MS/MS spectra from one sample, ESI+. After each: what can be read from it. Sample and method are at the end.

{"spectrum_id": "S1", "precursor_mz": 793.4338, "collision_energy": 27.5, "mz": [57.0343, 61.0293, 67.0551, 69.0344, 69.0707, 71.0500, 73.0292, 79.0549, 81.0343, 81.0706, 83.0864, 85.0291, 91.0398, 91.0549, 93.0706, 95.0862, 97.0290, 97.1017, 101.0239, 105.0705, 107.0861, 109.1018, 121.1017, 131.0862, 133.1012, 151.1123, 223.1336, 243.0842, 267.1588, 291.1969, 331.1890, 485.2363, 535.3032, 535.7986, 549.2665, 793.4349], "intensity": [1.8, 4.2, 5.9, 4.0, 2.4, 3.9, 3.4, 4.0, 2.3, 6.4, 1.3, 3.1, 2.3, 2.6, 3.2, 2.0, 3.5, 1.2, 1.2, 2.0, 1.7, 1.5, 1.3, 1.2, 2.9, 1.3, 1.6, 3.9, 1.6, 1.5, 2.5, 8.9, 2.4, 2.6, 6.0, 100.0], "ann": ["C3H5O+", "C2H5O2+", "C5H7+", "C4H5O+", "C5H9+", "C4H7O+", "C3H5O2+", "C6H7+", "C5H5O+", "C6H9+", "C6H11+", "C4H5O2+", "C3H7O3+", "C7H7+", "C7H9+", "C7H11+", "C5H5O2+", "C7H13+", "C4H5O3+", "C8H9+", "C8H11+", "C8H13+", "C9H13+", "C10H11+", "C10H13+", "C10H15O+", "C13H19O3+", "C9H16NaO6+", "C15H23O4+", "C18H27O3+", "C18H28NaO4+", "C22H38NaO10+", "", "", "C27H42NaO10+", "precursor"]}
Call: Best ion formula, uncertain: C40H66NaO14+.

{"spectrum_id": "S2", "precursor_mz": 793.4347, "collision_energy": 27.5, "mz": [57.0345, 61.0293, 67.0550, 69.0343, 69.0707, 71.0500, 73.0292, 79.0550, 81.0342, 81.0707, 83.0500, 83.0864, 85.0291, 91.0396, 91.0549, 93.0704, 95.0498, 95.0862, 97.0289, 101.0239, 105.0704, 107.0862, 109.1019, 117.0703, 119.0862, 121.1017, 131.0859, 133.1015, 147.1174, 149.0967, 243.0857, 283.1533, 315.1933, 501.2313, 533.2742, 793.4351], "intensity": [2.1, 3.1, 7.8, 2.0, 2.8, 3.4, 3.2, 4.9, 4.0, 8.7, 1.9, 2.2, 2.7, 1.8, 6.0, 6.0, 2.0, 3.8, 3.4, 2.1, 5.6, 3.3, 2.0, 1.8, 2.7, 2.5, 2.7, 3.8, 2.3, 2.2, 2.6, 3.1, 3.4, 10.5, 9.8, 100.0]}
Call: Small ions: 149.0967 C10H13O+, 147.1174 C11H15+, 133.1015 C10H13+, 131.0859 C10H11+, 121.1017 C9H13+, 119.0862 C9H11+, 117.0703 C9H9+, 109.1019 C8H13+, 107.0862 C8H11+, 105.0704 C8H9+, 101.0239 C4H5O3+, 97.0289 C5H5O2+, 95.0862 C7H11+, 95.0498 C6H7O+, 93.0704 C7H9+, 91.0549 C7H7+, 91.0396 C3H7O3+, 85.0291 C4H5O2+, 83.0864 C6H11+, 81.0707 C6H9+, 81.0342 C5H5O+, 79.0550 C6H7+, 67.0550 C5H7+. Possible markers: 91.0549 (benzyl or tropylium).

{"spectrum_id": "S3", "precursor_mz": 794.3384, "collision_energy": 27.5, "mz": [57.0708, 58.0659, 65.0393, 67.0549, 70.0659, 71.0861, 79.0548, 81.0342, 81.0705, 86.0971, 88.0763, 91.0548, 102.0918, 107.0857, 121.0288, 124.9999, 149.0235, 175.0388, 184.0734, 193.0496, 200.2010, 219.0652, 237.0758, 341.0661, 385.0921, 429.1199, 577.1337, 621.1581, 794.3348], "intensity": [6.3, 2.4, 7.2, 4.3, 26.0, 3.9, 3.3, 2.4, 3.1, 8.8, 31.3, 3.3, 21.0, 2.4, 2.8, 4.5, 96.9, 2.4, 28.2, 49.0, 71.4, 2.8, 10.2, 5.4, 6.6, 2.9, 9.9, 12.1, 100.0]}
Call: Small ions: 102.0918 C5H12NO+, 88.0763 C4H10NO+, 86.0971 C5H12N+, 70.0659 C4H8N+, 65.0393 C5H5+. Possible markers: 70.0659 (proline immonium).

{"spectrum_id": "S4", "precursor_mz": 795.4497, "collision_energy": 27.5, "mz": [57.0344, 61.0293, 67.0551, 69.0342, 69.0706, 70.0207, 71.0500, 73.0293, 79.0549, 81.0341, 81.0706, 85.0291, 91.0396, 91.0548, 93.0704, 95.0500, 95.0860, 97.0290, 99.0448, 101.0241, 105.0703, 107.0858, 109.1020, 119.0863, 127.0396, 131.0859, 133.1015, 135.1168, 151.1123, 243.0838, 267.1583, 333.2029, 453.2104, 485.2362, 551.2821, 795.4500], "intensity": [1.6, 4.3, 5.0, 2.4, 1.9, 1.1, 3.8, 3.4, 3.2, 2.1, 7.0, 4.6, 2.4, 4.0, 3.4, 1.1, 1.9, 4.0, 1.0, 1.4, 2.2, 2.2, 1.0, 1.3, 1.6, 1.4, 2.4, 1.1, 1.2, 3.5, 1.2, 1.9, 1.4, 10.4, 5.4, 100.0], "ann": ["C3H5O+", "C2H5O2+", "C5H7+", "C4H5O+", "C5H9+", "", "C4H7O+", "C3H5O2+", "C6H7+", "C5H5O+", "C6H9+", "C4H5O2+", "C3H7O3+", "C7H7+", "C7H9+", "C6H7O+", "C7H11+", "C5H5O2+", "C5H7O2+", "C4H5O3+", "C8H9+", "C8H11+", "C8H13+", "C9H11+", "C6H7O3+", "C10H11+", "C10H13+", "C10H15+", "C10H15O+", "C9H16NaO6+", "C13H24NaO4+", "C18H30NaO4+", "C21H34NaO9+", "C22H38NaO10+", "C27H44NaO10+", "precursor"]}
Call: Best ion formula, uncertain: C40H68NaO14+.

{"spectrum_id": "S5", "precursor_mz": 796.5483, "collision_energy": 27.5, "mz": [60.0817, 71.0738, 86.0971, 98.9848, 104.1076, 125.0001, 184.0735, 796.5494], "intensity": [6.7, 3.2, 32.1, 3.3, 2.8, 22.1, 100.0, 8.2], "ann": ["C3H10N+", "", "C5H12N+", "", "", "C2H6O4P+", "C5H15NO4P+", "precursor"]}
Call: Ion C44H79NO9P+, likely [M+H]+ of C44H78NO9P; structure open. Likely class: Glycerophospholipids.

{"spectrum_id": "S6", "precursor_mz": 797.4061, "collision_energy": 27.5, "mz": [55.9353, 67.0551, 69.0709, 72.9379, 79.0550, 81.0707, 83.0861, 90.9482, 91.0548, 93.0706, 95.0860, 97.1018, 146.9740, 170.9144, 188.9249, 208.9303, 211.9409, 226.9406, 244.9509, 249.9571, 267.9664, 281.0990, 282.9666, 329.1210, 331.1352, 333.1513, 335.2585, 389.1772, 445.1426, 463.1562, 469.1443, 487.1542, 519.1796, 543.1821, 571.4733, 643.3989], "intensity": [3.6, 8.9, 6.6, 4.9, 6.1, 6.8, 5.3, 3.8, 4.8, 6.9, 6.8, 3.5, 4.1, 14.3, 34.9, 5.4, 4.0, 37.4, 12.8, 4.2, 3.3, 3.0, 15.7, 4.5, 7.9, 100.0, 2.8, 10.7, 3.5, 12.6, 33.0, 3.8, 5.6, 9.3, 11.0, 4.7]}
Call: Small ions: 95.0860 C7H11+, 93.0706 C7H9+, 83.0861 C6H11+, 81.0707 C6H9+, 79.0550 C6H7+.

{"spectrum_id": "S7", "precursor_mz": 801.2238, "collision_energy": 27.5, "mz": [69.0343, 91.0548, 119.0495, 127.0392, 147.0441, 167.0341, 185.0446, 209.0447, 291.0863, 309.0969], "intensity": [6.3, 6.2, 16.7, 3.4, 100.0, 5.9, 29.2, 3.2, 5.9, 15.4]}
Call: Small ions: 91.0548 C7H7+, 69.0343 C4H5O+.

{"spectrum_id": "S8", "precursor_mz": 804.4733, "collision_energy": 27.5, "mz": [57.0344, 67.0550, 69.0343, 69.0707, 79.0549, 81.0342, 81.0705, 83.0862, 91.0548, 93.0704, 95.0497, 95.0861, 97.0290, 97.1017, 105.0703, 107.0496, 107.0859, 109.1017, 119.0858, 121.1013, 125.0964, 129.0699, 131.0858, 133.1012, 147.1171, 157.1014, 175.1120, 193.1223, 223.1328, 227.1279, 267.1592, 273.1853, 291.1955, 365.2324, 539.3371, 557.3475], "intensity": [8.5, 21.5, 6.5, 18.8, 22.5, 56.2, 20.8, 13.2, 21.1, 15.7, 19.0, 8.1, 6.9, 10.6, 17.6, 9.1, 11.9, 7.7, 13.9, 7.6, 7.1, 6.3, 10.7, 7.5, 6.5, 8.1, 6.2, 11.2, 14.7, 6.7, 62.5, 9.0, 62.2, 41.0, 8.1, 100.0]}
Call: Small ions: 157.1014 C12H13+, 147.1171 C11H15+, 133.1012 C10H13+, 131.0858 C10H11+, 129.0699 C10H9+, 125.0964 C8H13O+, 121.1013 C9H13+, 119.0858 C9H11+, 109.1017 C8H13+, 107.0859 C8H11+, 107.0496 C7H7O+, 105.0703 C8H9+, 97.1017 C7H13+, 97.0290 C5H5O2+, 95.0861 C7H11+, 95.0497 C6H7O+, 93.0704 C7H9+, 91.0548 C7H7+, 83.0862 C6H11+, 81.0705 C6H9+, 81.0342 C5H5O+, 79.0549 C6H7+, 69.0707 C5H9+, 67.0550 C5H7+. Possible markers: 91.0548 (benzyl or tropylium).

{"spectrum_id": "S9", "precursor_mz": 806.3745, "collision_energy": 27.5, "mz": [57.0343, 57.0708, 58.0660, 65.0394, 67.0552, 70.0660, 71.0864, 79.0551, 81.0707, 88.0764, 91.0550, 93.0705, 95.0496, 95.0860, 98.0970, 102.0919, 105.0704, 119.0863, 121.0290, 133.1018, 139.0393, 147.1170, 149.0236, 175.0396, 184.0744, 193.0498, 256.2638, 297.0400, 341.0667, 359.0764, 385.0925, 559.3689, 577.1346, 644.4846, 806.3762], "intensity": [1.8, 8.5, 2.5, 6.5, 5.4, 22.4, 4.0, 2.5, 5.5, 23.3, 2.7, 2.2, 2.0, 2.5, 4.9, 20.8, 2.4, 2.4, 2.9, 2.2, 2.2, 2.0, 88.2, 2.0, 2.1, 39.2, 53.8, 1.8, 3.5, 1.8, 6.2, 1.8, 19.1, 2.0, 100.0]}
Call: Small ions: 102.0919 C5H12NO+, 98.0970 C6H12N+, 88.0764 C4H10NO+, 81.0707 C6H9+.

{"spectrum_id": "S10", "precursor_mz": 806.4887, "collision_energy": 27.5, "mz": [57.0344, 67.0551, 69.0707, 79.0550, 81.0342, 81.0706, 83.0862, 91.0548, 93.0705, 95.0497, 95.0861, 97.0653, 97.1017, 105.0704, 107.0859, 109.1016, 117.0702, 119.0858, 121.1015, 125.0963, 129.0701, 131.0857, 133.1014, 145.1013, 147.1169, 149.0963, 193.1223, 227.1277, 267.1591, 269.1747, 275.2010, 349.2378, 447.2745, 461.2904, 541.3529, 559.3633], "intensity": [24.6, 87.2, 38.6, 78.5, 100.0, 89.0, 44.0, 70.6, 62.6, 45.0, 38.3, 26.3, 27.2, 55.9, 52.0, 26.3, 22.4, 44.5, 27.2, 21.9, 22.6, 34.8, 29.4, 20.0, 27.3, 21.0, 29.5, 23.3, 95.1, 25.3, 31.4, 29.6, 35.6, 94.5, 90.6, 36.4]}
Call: Small ions: 149.0963 C10H13O+, 147.1169 C11H15+, 145.1013 C11H13+, 133.1014 C10H13+, 131.0857 C10H11+, 129.0701 C10H9+, 125.0963 C8H13O+, 121.1015 C9H13+, 119.0858 C9H11+, 117.0702 C9H9+, 109.1016 C8H13+, 107.0859 C8H11+, 105.0704 C8H9+, 97.1017 C7H13+, 97.0653 C6H9O+, 95.0861 C7H11+, 95.0497 C6H7O+, 93.0705 C7H9+, 91.0548 C7H7+, 83.0862 C6H11+, 81.0706 C6H9+, 81.0342 C5H5O+, 79.0550 C6H7+, 69.0707 C5H9+. Possible markers: 91.0548 (benzyl or tropylium).

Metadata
Study organism: Pleuropterus multiflorus
Instrument: Q Exactive
Data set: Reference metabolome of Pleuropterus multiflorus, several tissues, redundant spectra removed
